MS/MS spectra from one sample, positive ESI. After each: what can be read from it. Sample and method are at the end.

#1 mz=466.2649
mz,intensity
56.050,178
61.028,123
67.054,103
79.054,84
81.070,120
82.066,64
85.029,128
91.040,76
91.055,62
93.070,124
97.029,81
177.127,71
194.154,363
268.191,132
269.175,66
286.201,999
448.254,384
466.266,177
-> Main product ions: 448.254 C21H38NO9+, 194.154 C12H20NO+, 56.050 C3H6N+. Best ion formula, uncertain: C21H40NO10+. CE 27.5.

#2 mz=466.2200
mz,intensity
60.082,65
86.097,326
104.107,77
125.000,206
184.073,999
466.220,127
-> Best ion formula, uncertain: C20H37NO9P+. CE 27.5.

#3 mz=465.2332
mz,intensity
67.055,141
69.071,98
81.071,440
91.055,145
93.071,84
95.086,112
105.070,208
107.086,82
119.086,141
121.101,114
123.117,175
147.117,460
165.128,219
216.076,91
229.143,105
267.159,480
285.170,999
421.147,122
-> Neutral losses: C6H12O6 to 285.170. Ion C21H37O11+, likely [M+H]+ of C21H36O11; structure open. CE 27.5.

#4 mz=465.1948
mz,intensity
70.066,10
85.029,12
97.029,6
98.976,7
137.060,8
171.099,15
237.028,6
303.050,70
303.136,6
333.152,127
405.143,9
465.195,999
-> Fragments with one fitting formula: 85.029 C4H5O2+, 70.066 C4H8N+. No formula scored well. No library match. CE 27.5.

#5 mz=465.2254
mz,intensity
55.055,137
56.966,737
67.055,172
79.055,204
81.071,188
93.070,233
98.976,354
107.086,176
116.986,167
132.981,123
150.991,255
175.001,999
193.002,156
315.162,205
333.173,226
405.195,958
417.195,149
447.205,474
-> Best ion formula, uncertain: C26H34NaO6+. Much of the strong signal is not assigned to this ion. CE 27.5.

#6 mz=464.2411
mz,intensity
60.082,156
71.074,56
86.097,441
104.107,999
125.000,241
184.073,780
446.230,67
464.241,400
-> Fragments with one fitting formula: 104.107 C5H14NO+, 86.097 C5H12N+. Often a marker: 104.107 (choline); isomers are possible. Formula candidates: C21H39NO8P+ 0.84. If right, neutral C21H38NO8P, [M+H]+. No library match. CE 27.5.

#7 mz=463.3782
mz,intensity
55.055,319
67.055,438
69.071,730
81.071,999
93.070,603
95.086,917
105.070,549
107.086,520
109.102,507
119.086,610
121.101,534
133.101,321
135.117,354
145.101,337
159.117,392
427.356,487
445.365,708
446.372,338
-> Fragment formulas: 95.086 C7H11+, 81.071 C6H9+, 69.071 C5H9+. Ion C29H51O4+, likely [M+H]+ of C29H50O4; structure open. CE 27.5.

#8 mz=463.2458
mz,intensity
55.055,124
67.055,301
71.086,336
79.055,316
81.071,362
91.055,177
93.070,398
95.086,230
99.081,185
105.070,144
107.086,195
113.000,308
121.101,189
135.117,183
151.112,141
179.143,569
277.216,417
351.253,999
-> Fragments with one fitting formula: 135.117 C10H15+, 121.101 C9H13+, 107.086 C8H11+, 99.081 C6H11O+, 95.086 C7H11+, 93.070 C7H9+, 81.071 C6H9+, 79.055 C6H7+. Formula candidates: C22H40O8P+ 0.86. If right, neutral C22H39O8P, [M+H]+. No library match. CE 27.5.

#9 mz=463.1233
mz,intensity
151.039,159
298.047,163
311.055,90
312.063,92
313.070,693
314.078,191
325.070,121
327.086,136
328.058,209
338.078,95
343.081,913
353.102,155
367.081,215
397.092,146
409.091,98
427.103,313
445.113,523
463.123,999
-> Neutral losses: 2 H2O to 427.103. Composition C22H23O11+; not identified further. CE 27.5.

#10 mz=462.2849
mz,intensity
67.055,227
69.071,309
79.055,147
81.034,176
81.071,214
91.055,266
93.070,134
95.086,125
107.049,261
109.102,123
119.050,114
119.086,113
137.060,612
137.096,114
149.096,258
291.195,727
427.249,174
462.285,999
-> Neutral losses: H2O + NH3 to 427.249. Best ion formula, uncertain: C26H40NO6+. CE 27.5.

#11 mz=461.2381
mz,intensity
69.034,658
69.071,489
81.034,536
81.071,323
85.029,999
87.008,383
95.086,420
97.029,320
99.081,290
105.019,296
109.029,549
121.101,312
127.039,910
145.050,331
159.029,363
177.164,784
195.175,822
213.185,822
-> Fragment formulas: 127.039 C6H7O3+, 85.029 C4H5O2+. Ion C22H37O10+, likely [M+H]+ of C22H36O10; structure open. CE 27.5.

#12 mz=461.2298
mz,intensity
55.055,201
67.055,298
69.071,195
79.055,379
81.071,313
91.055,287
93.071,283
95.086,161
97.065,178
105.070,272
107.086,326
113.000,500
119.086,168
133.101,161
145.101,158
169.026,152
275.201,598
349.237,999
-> Formula candidates: C22H38O8P+ 0.65; C27H34NaO5+ 0.09. If right, neutral C22H37O8P, [M+H]+. If C22H38O8P+: fragment formulas: 349.237 C21H33O4+, 275.201 C18H27O2+. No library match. CE 27.5.

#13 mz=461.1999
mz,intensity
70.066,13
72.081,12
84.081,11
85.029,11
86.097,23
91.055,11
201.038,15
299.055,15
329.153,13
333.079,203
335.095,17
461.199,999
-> Fragments with one fitting formula: 91.055 C7H7+, 86.097 C5H12N+, 85.029 C4H5O2+, 84.081 C5H10N+, 72.081 C4H10N+, 70.066 C4H8N+. No formula scored well. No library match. CE 27.5.

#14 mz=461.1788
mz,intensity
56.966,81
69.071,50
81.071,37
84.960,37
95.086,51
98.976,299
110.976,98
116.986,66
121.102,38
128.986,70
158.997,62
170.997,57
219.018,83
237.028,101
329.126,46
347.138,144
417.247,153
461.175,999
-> Fragments with one fitting formula: 121.102 C9H13+, 95.086 C7H11+, 81.071 C6H9+. No formula scored well. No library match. CE 27.5.

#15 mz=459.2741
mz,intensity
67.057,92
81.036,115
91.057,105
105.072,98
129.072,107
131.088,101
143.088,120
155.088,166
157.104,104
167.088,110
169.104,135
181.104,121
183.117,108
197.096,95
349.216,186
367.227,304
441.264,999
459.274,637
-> Formula candidates: C27H39O6+ 0.80. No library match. CE 27.5.

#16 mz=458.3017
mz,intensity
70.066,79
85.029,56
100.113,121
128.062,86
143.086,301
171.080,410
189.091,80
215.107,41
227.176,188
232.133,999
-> Fragments with one fitting formula: 143.086 C11H11+, 100.113 C6H14N+, 85.029 C4H5O2+. Formula candidates: C26H40N3O4+ 0.59. If right, neutral C26H39N3O4, [M+H]+. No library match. CE 27.5.

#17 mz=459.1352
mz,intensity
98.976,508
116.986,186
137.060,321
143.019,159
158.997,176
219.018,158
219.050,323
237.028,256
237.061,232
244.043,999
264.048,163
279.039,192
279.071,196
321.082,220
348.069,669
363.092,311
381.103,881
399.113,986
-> Neutral losses: C6H12O6 to 279.071. No formula scored well. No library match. CE 27.5.

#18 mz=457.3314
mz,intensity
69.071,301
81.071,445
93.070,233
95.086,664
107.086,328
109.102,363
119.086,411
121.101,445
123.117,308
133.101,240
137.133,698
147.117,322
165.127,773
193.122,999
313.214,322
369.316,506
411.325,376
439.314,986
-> Fragments with one fitting formula: 147.117 C11H15+, 137.133 C10H17+, 121.101 C9H13+, 119.086 C9H11+, 109.102 C8H13+, 107.086 C8H11+, 95.086 C7H11+, 81.071 C6H9+. No formula scored well. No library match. CE 27.5.

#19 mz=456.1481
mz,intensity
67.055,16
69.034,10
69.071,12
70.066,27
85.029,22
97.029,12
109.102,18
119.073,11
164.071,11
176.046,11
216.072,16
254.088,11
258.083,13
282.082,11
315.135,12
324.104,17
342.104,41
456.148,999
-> Fragments with one fitting formula: 109.102 C8H13+, 97.029 C5H5O2+, 85.029 C4H5O2+, 69.071 C5H9+, 69.034 C4H5O+. No formula scored well. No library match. CE 27.5.

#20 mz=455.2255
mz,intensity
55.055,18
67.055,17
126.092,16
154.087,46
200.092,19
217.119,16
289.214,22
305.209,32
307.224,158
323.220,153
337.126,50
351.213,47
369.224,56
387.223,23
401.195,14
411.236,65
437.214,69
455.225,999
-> Best ion formula, uncertain: C21H36NaO9+. The call may need more than this one scan. CE 27.5.

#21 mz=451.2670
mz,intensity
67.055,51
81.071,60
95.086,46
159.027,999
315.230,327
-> Formula candidates: C23H40NaO7+ 0.26. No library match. CE 27.5.

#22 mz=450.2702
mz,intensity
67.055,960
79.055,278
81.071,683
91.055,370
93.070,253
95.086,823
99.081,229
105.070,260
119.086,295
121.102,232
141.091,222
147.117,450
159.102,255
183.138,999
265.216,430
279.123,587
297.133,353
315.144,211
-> Fragments with one fitting formula: 159.102 C8H15O3+, 147.117 C11H15+, 119.086 C9H11+, 105.070 C8H9+, 95.086 C7H11+, 91.055 C7H7+, 81.071 C6H9+, 79.055 C6H7+. Often a marker: 91.055 (benzyl or tropylium); isomers are possible. No formula scored well. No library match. CE 27.5.

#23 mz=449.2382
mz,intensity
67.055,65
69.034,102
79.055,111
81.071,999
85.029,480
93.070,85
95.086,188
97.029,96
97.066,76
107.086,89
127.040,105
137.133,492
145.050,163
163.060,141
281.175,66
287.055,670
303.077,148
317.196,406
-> Neutral losses: C5H8O4 to 317.196. Ion C21H37O10+, likely [M+H]+ of C21H36O10; structure open. CE 27.5.
Structure candidates for C21H36O10 [M+H]+, most likely first: Linalyl beta-vicianoside, C=CC(C)(CCC=C(C)C)OC1OC(COC2OCC(O)C(O)C2O)C(O)C(O)C1O (0.06); CC1(C)C2CCC1(C)C(OC1OC(COC3OCC(O)C(O)C3O)C(O)C(O)C1O)C2 (0.05); CC(C)=CCCC(C)=CCOC1OC(COC2OC(CO)C(O)C2O)C(O)C(O)C1O (0.04); not listed (0.85)

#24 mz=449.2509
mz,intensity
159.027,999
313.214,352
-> Formula candidates: C23H38NaO7+ 0.55. If right, neutral C23H38O7, [M+Na]+. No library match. CE 27.5.

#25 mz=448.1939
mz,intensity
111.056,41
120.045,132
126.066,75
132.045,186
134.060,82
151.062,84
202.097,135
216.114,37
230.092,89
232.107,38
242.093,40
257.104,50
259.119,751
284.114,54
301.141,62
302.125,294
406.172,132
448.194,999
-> Tentatively NC1=NC2NCC(CNc3ccc(C(=O)NC(CCC(=O)O)C(=O)O)cc3)NC2C(=O)N1 or a related isomer (C19H25N7O6, [M+H]+). CE 27.5.
Structure candidates for C19H25N7O6 [M+H]+, most likely first: NC1=NC2NCC(CNc3ccc(C(=O)NC(CCC(=O)O)C(=O)O)cc3)NC2C(=O)N1 (0.37); not listed (0.63)

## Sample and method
Species named by the depositors: Boehmeria nivea
Acquired on: Q Exactive
Project: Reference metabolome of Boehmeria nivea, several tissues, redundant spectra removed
